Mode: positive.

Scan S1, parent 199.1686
97.1016 100 C7H13+
163.1480 89 C12H19+
83.0861 89 C6H11+
101.0601 74 C5H9O2+
181.1586 65 C12H21O+
107.0859 44 C8H11+
81.0705 31 C6H9+
95.0860 30 C7H11+
121.1014 25 C9H13+
125.0962 24 C8H13O+
109.1014 24 C8H13+
111.1171 22 C8H15+
111.0820 21
93.0703 19 C7H9+
135.1171 16 C10H15+
97.0652 16 C6H9O+
123.1171 15 C9H15+
100.0763 15
128.9526 13
128.1451 13
164.1521 11
146.9614 11
85.0654 10 C5H9O+
115.0770 10
83.0506 9
98.1060 9
131.9759 9
129.0927 9
Annotation?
C12H23O2+; most likely C12H22O2 as [M+H]+. No structure assigned. RT 5.2 min.

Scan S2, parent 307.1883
307.1884 100 precursor
261.1830 10 C15H26NaO2+
289.2192 3
95.0868 3 C7H11+
107.0870 3 C8H11+
263.0965 2
81.0711 2 C6H9+
121.1023 2 C9H13+
90.9781 2
123.1188 2
263.1672 2
185.1345 2
263.2039 2
97.1026 2 C7H13+
279.1535 2
119.0871 2 C9H11+
291.2365 2
135.1177 1 C10H15+
109.1024 1 C8H13+
269.0360 1
105.0715 1
191.1444 1 C13H19O+
111.0447 1 C6H7O2+
87.0450 1 C4H7O2+
173.1345 1
112.0911 1
175.1506 1
172.0997 1
What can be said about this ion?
Tentative composition C16H28NaO4+. RT 5.1 min.

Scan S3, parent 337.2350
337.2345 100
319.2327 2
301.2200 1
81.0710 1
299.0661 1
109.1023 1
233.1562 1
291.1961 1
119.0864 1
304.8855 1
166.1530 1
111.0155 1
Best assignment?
Tentative composition C18H34NaO4+. This scan alone may not settle the call. RT 5.1 min.

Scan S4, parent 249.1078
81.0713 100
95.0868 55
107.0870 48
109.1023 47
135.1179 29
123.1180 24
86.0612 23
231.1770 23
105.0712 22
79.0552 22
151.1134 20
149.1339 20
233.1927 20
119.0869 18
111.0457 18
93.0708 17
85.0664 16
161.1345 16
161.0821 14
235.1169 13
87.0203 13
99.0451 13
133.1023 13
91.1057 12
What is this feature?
Small ions: 149.1339 C11H17+, 135.1179 C10H15+, 133.1023 C10H13+, 123.1180 C9H15+, 119.0869 C9H11+, 109.1023 C8H13+, 105.0712 C8H9+, 99.0451 C5H7O2+, 93.0708 C7H9+, 86.0612 C4H8NO+, 79.0552 C6H7+. RT 5.2 min.

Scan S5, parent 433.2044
155.0702 100 C8H11O3+
433.2063 41 precursor
173.0808 20 C8H13O4+
111.0444 15 C6H7O2+
217.1069 14
156.0736 9
389.1824 9 C18H29O9+
119.0872 8
83.0497 6 C5H7O+
335.2632 5
98.9857 4
81.0712 3
129.0563 3
127.0772 3
95.0870 3
218.1141 3
155.0124 2
83.0864 2
Which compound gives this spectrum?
[M+H]+ of C20H32O10; best candidate, uncertain: 1,4,7,14,17,20-hexaoxacyclohexacosane-8,13,21,26-tetrone, O=C1CCCCC(=O)OCCOCCOC(=O)CCCCC(=O)OCCOCCO1. Likely class: Carboxylic acids and derivatives. RT 5.2 min.
Structure candidates for C20H32O10 [M+H]+, most likely first: 1,4,7,14,17,20-hexaoxacyclohexacosane-8,13,21,26-tetrone, O=C1CCCCC(=O)OCCOCCOC(=O)CCCCC(=O)OCCOCCO1 (0.65); something else (0.35)

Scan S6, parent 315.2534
279.2315 100
81.0705 80 C6H9+
95.0859 80 C7H11+
109.1014 69 C8H13+
113.0977 59
85.1018 57 C6H13+
135.1168 46 C10H15+
106.0867 45
123.1169 30 C9H15+
127.1118 28 C8H15O+
107.0870 27
133.1030 27
280.2354 27
121.1014 25 C9H13+
93.0704 25 C7H9+
88.0763 25
83.0862 25 C6H11+
253.2165 24 C16H29O2+
85.0662 20
261.2254 19
149.1345 18
147.1188 18
153.1291 18 C10H17O+
149.0616 16
97.1027 15
251.2042 14
137.1341 14 C10H17+
119.0871 14 C9H11+
What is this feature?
C18H35O4+; most likely C18H34O4 as [M+H]+. No structure assigned. RT 5.1 min.

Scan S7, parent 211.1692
85.0289 100 C4H5O2+
211.1692 86 precursor
115.1121 57 C7H15O+
97.0653 57 C6H9O+
193.1588 48 C13H21O+
95.0860 46 C7H11+
109.1015 37 C8H13+
99.0445 30 C5H7O2+
97.1016 24 C7H13+
81.0705 23 C6H9+
113.0963 22 C7H13O+
165.1661 21
83.0861 17 C6H11+
130.0863 17
123.1185 17
111.0808 17 C7H11O+
107.0858 14 C8H11+
121.1028 14
85.0655 13 C5H9O+
127.0757 13 C7H11O2+
135.1170 13 C10H15+
93.0704 13 C7H9+
137.0964 12 C9H13O+
109.0654 12 C7H9O+
123.0808 11 C8H11O+
175.1483 11 C13H19+
113.0611 10 C6H9O2+
101.0975 10 C6H13O+
What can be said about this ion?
C13H23O2+; most likely C13H22O2 as [M+H]+. No structure assigned. RT 5.1 min.

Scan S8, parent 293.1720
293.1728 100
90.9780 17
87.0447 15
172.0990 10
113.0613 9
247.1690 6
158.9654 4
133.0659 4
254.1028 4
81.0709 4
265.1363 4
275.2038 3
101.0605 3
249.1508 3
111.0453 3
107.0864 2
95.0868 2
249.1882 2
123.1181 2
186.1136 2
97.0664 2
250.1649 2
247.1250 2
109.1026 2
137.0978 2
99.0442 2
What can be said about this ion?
Tentative composition C12H25N2O6+. This spectrum alone may not be enough to confirm it. RT 5.0 min.

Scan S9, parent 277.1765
172.0968 100 C8H14NO3+
87.0446 58 C4H7O2+
149.0233 28 C8H5O3+
173.1004 11
277.1801 10 precursor
158.0816 5 C7H12NO3+
95.0869 5 C7H11+
81.0713 4
88.0489 4
165.0568 4
109.1028 3
232.1200 3
130.0879 3
135.1181 3
93.0710 2
What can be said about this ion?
Tentative composition C12H25N2O5+. RT 5.2 min.

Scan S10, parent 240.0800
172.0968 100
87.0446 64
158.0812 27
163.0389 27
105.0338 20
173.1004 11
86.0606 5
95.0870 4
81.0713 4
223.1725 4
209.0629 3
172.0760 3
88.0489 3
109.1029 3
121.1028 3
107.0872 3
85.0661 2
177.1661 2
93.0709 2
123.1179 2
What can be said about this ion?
Small ions: 87.0446 C4H7O2+, 86.0606 C4H8NO+. RT 4.9 min.

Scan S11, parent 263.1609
158.0812 100 C7H12NO3+
172.0969 20 C8H14NO3+
109.1026 18 C8H13+
95.0870 18 C7H11+
81.0713 18
87.0454 15 C4H7O2+
121.1027 14 C9H13+
86.0613 11 C4H8NO+
119.0870 11 C9H11+
107.0866 10 C8H11+
123.1182 7 C9H15+
123.0821 6
93.0713 6
159.0869 6
245.1575 6
219.1761 6
135.1181 6 C10H15+
161.1341 5
137.1337 5 C10H17+
83.0866 4 C6H11+
97.0661 4 C6H9O+
189.1291 4
245.1924 4
175.1495 4
85.0659 4 C5H9O+
165.1290 4
217.1610 4
177.1289 4
Which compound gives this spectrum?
Tentative composition C11H23N2O5+. This scan alone may not settle the call. RT 5.2 min.

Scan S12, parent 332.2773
279.2318 100 C18H31O2+
81.0705 71 C6H9+
109.1015 60 C8H13+
95.0860 60 C7H11+
113.0963 57 C7H13O+
135.1168 45 C10H15+
85.1018 42 C6H13+
127.1118 28 C8H15O+
133.1012 28 C10H13+
123.1170 25 C9H15+
280.2347 22
251.2048 21
121.1028 21
261.2218 21 C18H29O+
153.1274 20 C10H17O+
93.0704 20 C7H9+
149.1324 19 C11H17+
107.0859 18 C8H11+
145.1221 16 C8H17O2+
83.0862 16 C6H11+
223.0634 15
187.1328 15 C10H19O3+
147.1169 14 C11H15+
223.2090 13
91.0557 13
119.0872 12
151.1139 12
79.0555 12 C6H7+
Annotation?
C18H38NO4+; most likely C18H34O4 as [M+NH4]+. No structure assigned. RT 5.1 min.

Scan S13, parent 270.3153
270.3153 100 precursor
186.2216 17 C12H28N+
187.2277 3
102.1281 2 C6H16N+
85.1026 2
237.1850 2
158.1903 1 C10H24N+
95.0861 1
81.0706 1
225.1854 1
211.1145 1
85.0662 1
207.1770 1
189.1668 1
192.9133 1
84.9610 1
135.1188 1
107.0872 1
83.0867 1 C6H11+
255.1982 1
153.1290 1
Best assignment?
The ion is C18H40N+. This scan alone may not settle the call. RT 4.9 min.

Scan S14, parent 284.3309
284.3310 100 precursor
186.2216 27 C12H28N+
149.0598 10
251.2047 6
187.2278 4
95.0860 4
239.2047 3
109.1018 3
81.0713 3
85.0662 2
102.1292 2
107.0871 2
121.1029 2
105.0351 2
97.1027 2
99.0818 2
249.1885 2
123.1186 1
203.1827 1
93.0711 1
119.0864 1
149.1334 1
267.1983 1
233.1919 1
269.2144 1
135.1178 1
137.0970 1
133.1022 1
Best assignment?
Tentative composition C19H42N+. RT 5.1 min.

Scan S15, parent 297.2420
81.0705 100 C6H9+
95.0861 98 C7H11+
279.2363 86
109.1027 83
135.1168 77 C10H15+
263.2003 73
113.0963 66 C7H13O+
107.0858 58 C8H11+
85.1017 54 C6H13+
83.0862 48 C6H11+
93.0703 44 C7H9+
133.1013 43 C10H13+
123.1184 41 C9H15+
121.1028 40
149.1349 34
127.1133 28 C8H15O+
97.1025 27 C7H13+
261.2253 26
279.2010 26
251.2040 24
281.2157 24
280.2395 24
151.1136 14
85.0658 13 C5H9O+
233.1924 12
97.0660 12 C6H9O+
161.1343 12
119.0866 12 C9H11+
Identity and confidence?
The ion is C18H33O3+. This scan alone may not settle the call. RT 5.0 min.

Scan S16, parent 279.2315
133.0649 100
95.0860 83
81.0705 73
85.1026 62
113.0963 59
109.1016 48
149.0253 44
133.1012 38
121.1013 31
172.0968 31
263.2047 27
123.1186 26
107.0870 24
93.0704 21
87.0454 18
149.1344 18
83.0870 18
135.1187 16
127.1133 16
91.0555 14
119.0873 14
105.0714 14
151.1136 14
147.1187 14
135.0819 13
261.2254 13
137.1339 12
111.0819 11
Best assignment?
Formula candidates: C18H31O2+ 0.60. Under C18H31O2+: main product ions: 137.1339 C10H17+, 135.0819 C9H11O+, 133.1012 C10H13+, 133.0649 C9H9O+, 127.1133 C8H15O+, 121.1013 C9H13+, 113.0963 C7H13O+, 111.0819 C7H11O+, 109.1016 C8H13+, 107.0870 C8H11+, 95.0860 C7H11+, 93.0704 C7H9+, 91.0555 C7H7+, 87.0454 C4H7O2+, 81.0705 C6H9+. RT 5.0 min.

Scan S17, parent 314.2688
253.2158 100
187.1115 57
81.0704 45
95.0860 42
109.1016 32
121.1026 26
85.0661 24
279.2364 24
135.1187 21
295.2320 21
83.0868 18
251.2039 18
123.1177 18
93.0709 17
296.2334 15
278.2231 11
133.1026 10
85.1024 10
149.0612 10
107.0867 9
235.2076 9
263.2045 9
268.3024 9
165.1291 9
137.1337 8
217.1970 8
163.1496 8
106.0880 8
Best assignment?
Small ions: 137.1337 C10H17+, 123.1177 C9H15+, 109.1016 C8H13+, 107.0867 C8H11+, 95.0860 C7H11+, 93.0709 C7H9+, 81.0704 C6H9+. RT 5.1 min.

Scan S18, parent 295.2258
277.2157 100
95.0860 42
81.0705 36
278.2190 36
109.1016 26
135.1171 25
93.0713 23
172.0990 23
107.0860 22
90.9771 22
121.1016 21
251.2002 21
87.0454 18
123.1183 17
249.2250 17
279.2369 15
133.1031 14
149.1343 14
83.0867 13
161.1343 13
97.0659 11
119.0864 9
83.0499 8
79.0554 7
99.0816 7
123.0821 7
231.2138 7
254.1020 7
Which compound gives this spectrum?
Precursor loses H2O to 277.2157. Small ions: 135.1171 C10H15+, 121.1016 C9H13+, 119.0864 C9H11+, 109.1016 C8H13+, 107.0860 C8H11+, 99.0816 C6H11O+, 95.0860 C7H11+, 83.0867 C6H11+, 83.0499 C5H7O+, 81.0705 C6H9+, 79.0554 C6H7+. RT 5.1 min.

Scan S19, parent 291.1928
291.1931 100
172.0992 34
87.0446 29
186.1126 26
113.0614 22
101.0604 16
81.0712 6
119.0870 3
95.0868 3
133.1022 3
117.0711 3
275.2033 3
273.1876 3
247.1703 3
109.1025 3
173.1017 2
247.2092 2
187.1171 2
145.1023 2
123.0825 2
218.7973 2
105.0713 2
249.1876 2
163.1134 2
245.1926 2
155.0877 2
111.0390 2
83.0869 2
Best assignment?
Small ions: 109.1025 C8H13+, 101.0604 C5H9O2+, 87.0446 C4H7O2+. RT 5.2 min.

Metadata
Source: Zea mays
Acquired on: Q-Exactive
Method: Q-Exactive LC-MS/MS
Health: healthy
Title: 3D-Maize I
Tags: Maize, Metabolomics, LC-MS/MS
